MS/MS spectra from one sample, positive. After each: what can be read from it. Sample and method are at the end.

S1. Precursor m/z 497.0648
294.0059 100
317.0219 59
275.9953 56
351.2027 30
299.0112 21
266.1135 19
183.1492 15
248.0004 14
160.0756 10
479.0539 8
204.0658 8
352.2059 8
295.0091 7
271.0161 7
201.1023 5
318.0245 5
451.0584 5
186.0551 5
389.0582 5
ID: Candidate ion formulas, none certain: C15H23N4O9P2S+ (score 0.11, explains 89%). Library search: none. RT = 173 s

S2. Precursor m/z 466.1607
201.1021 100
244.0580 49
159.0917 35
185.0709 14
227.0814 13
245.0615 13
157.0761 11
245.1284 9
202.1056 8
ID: Low-mass fragments fit 159.0917 C10H11N2+, 157.0761 C10H9N2+. Possible markers: 159.0917 (tryptophan immonium). No formula scored well. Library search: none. RT = 172 s

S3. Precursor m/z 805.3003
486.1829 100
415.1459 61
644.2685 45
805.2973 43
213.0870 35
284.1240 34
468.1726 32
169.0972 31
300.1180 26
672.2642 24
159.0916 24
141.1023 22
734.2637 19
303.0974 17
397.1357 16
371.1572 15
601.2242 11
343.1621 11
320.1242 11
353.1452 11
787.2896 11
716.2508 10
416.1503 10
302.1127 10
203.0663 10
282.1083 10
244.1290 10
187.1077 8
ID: Neutral losses: H2O to 787.2896. Low-mass fragments fit 159.0916 C10H11N2+, 141.1023 C7H13N2O+. Possible markers: 159.0916 (tryptophan immonium). No formula scored well. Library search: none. RT = 131 s

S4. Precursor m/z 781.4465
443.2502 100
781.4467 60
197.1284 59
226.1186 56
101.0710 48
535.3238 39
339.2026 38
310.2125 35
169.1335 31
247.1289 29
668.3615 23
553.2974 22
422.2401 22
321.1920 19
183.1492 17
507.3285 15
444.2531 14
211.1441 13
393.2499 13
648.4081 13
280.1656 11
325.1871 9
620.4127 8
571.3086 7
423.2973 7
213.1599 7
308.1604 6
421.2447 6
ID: Low-mass fragments fit 101.0710 C4H9N2O+. No formula scored well. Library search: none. RT = 167 s

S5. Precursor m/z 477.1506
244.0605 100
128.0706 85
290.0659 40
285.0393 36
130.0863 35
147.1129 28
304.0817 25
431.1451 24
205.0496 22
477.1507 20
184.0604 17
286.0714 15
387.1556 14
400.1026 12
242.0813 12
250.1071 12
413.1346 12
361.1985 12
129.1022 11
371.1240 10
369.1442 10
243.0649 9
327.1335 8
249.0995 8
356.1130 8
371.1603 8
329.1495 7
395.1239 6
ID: [M+H]+ of C22H24N2O10; best candidate, uncertain: COc1cc(-c2ccc(N(CC(=O)O)CC(=O)O)c(OC)c2)ccc1N(CC(=O)O)CC(=O)O. Class: Carboxylic acids and derivatives. Estimated probability 0.68. RT = 60 s.
Assigned peaks: 128.0706 C6H10NO2+; 129.1022 C6H13N2O+; 130.0863 C6H12NO2+; 147.1129 C6H15N2O2+; 184.0604 C8H10NO4+; 205.0496 C11H9O4+; 242.0813 C14H12NO3+; 243.0649 C14H11O4+; 244.0605 C13H10NO4+; 250.1071 C13H16NO4+; 285.0393 C15H9O6+; 286.0714 C15H12NO5+; 290.0659 C14H12NO6+; 304.0817 C15H14NO6+; 327.1335 C18H19N2O4+; 329.1495 C18H21N2O4+; 356.1130 C19H18NO6+; 369.1442 C20H21N2O5+; 371.1240 C19H19N2O6+; 371.1603 C20H23N2O5+; 387.1556 C20H23N2O6+ (C2H2O4 lost); 395.1239 C21H19N2O6+ (CH6O4 lost); 400.1026 C20H18NO8+ (C2H7NO2 lost); 413.1346 C21H21N2O7+ (CH2O2 + H2O lost); 431.1451 C21H23N2O8+ (CH2O2 lost); 477.1507 C22H25N2O10+ precursor
Candidates for C22H24N2O10 [M+H]+, with the chance of each: 68% COc1cc(-c2ccc(N(CC(=O)O)CC(=O)O)c(OC)c2)ccc1N(CC(=O)O)CC(=O)O; 32% other

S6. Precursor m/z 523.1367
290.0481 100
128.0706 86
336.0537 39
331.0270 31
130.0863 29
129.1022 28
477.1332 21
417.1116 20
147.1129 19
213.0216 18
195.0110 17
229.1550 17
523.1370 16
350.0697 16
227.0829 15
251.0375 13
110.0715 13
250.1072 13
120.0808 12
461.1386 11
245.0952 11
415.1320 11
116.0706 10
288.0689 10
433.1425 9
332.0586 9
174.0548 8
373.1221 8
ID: Neutral losses: CH2O2 to 477.1332. Low-mass fragments fit 147.1129 C6H15N2O2+, 130.0863 C6H12NO2+, 120.0808 C8H10N+, 116.0706 C5H10NO2+. Candidate ion formulas, none certain: C23H27N2O10S+ (score 0.22, explains 96%). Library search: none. RT = 134 s

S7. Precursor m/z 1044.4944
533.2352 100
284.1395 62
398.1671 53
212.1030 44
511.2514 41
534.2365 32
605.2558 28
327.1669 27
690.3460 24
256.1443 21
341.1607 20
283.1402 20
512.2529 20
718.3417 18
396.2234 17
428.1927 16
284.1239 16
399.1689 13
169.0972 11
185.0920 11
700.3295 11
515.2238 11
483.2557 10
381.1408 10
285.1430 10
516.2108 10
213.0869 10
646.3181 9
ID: No formula scored well. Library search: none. RT = 187 s

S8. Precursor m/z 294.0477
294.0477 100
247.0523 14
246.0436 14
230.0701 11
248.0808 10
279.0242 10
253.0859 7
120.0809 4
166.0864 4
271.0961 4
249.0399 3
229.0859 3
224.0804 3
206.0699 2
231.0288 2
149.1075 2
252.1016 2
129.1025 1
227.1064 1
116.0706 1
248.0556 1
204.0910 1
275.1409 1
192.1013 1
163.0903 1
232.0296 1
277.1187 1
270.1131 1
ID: Neutral losses: CH4S to 246.0436. Low-mass fragments fit 129.1025 C6H13N2O+, 116.0706 C5H10NO2+. No formula scored well. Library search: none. RT = 126 s

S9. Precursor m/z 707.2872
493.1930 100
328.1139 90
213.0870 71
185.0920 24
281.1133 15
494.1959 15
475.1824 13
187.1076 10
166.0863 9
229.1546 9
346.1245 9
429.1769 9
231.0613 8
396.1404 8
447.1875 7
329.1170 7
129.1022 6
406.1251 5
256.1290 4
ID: Candidate ion formulas, none certain: C30H47N2O17+ (score 0.23, explains 97%). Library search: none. RT = 164 s

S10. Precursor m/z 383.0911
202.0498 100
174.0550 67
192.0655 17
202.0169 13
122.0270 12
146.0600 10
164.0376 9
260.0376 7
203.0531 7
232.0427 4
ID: Candidate ion formulas, none certain: C16H19N2O7S+ (score 0.53, explains 100%). Top candidate: [M+H]+ of C16H18N2O7S. Assuming C16H19N2O7S+: fragments: 260.0376 C13H10NO3S+, 232.0427 C12H10NO2S+, 202.0498 C11H8NO3+, 202.0169 C7H8NO4S+, 192.0655 C10H10NO3+, 174.0550 C10H8NO2+, 164.0376 C5H10NO3S+, 146.0600 C9H8NO+, 122.0270 C3H8NO2S+. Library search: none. RT = 174 s

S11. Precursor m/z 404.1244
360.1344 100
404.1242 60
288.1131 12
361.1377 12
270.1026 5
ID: Neutral losses: CO2 to 360.1344. Candidate ion formulas, none certain: C22H18N3O5+ (score 0.57, explains 83%). Top candidate: [M+H]+ of C22H17N3O5. Assuming C22H18N3O5+: assigned ions: 360.1344 C21H18N3O3+, 288.1131 C18H14N3O+, 270.1026 C18H12N3+. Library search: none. RT = 154 s

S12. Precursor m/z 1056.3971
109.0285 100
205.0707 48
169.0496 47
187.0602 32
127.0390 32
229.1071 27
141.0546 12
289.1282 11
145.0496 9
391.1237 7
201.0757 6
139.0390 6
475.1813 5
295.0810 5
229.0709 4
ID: Low-mass fragments fit 139.0390 C7H7O3+, 109.0285 C6H5O2+. No formula scored well. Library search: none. RT = 208 s

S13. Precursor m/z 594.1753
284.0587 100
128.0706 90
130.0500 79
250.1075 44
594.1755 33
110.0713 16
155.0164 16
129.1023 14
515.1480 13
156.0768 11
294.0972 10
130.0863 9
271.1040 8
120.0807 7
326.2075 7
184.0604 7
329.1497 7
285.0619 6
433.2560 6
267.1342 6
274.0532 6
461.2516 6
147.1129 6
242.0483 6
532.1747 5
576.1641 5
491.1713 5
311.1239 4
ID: Low-mass fragments fit 147.1129 C6H15N2O2+, 130.0863 C6H12NO2+, 130.0500 C5H8NO3+, 129.1023 C6H13N2O+, 120.0807 C8H10N+. Candidate ion formulas, none certain: C26H32N3O11S+ (score 0.27, explains 97%); C22H32N3O16+ (score 0.13, explains 92%). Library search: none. RT = 120 s

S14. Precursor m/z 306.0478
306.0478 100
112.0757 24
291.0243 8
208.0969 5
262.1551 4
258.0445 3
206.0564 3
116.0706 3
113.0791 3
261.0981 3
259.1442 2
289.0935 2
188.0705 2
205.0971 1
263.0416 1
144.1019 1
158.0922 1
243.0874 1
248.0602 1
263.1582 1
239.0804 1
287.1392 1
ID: Neutral losses: CH4S to 258.0445. Low-mass fragments fit 116.0706 C5H10NO2+, 112.0757 C6H10NO+. No formula scored well. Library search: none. RT = 125 s

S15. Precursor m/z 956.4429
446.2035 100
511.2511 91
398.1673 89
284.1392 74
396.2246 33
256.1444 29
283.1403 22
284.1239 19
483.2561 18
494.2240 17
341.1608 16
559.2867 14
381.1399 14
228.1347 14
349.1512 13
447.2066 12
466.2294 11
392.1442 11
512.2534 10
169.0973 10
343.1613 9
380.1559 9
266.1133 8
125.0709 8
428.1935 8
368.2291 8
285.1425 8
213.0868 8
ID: Low-mass fragments fit 169.0973 C8H13N2O2+. No formula scored well. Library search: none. RT = 192 s

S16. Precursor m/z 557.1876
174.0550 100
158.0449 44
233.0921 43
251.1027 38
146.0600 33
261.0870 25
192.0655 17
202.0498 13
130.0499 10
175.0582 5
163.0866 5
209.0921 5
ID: Ion C26H29N4O10+, likely [2M+H]+ of C13H14N2O5; structure open. This ion alone may not settle the call. Estimated probability 0.86. RT = 134 s.
Assigned peaks: 130.0499 C5H8NO3+; 146.0600 C9H8NO+; 158.0449 C6H8NO4+; 163.0866 C9H11N2O+; 174.0550 C10H8NO2+; 192.0655 C10H10NO3+; 202.0498 C11H8NO3+; 209.0921 C10H13N2O3+; 233.0921 C12H13N2O3+; 251.1027 C12H15N2O4+; 261.0870 C13H13N2O4+

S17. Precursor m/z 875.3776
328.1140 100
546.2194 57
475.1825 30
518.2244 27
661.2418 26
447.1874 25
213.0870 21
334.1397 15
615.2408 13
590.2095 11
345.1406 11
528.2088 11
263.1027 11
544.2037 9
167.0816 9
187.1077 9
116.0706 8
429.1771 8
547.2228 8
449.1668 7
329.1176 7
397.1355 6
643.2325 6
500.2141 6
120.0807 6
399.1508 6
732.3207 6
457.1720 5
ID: Low-mass fragments fit 120.0807 C8H10N+, 116.0706 C5H10NO2+. No formula scored well. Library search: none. RT = 176 s

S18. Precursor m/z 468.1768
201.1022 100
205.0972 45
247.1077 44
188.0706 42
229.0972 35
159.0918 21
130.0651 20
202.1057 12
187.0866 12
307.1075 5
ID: Low-mass fragments fit 159.0918 C10H11N2+, 130.0651 C9H8N+. Possible markers: 159.0918 (tryptophan immonium), 130.0651 (indole methylene). No formula scored well. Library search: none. RT = 174 s

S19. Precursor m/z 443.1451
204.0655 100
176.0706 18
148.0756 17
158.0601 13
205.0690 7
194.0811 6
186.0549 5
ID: Ion formula probably C22H23N2O8+. Estimated probability 0.51. RT = 173 s.
Assigned peaks: 148.0756 C9H10NO+; 158.0601 C10H8NO+; 176.0706 C10H10NO2+; 186.0549 C11H8NO2+; 194.0811 C10H12NO3+; 204.0655 C11H10NO3+

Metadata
Organism: Streptomyces sp.
Instrument: Q Exactive
Study design: Culture extracts of about 100 Streptomyces strains grown on ISP-2 agar medium were profiled by untargeted LC-MS/MS to expand public MS/MS data on actinomycete natural products. The design is a survey of many strains, with no treatment comparison.
Medium: ISP-2 agar
Time: 14 days
Material: culture extract
Extract: methanol
Method: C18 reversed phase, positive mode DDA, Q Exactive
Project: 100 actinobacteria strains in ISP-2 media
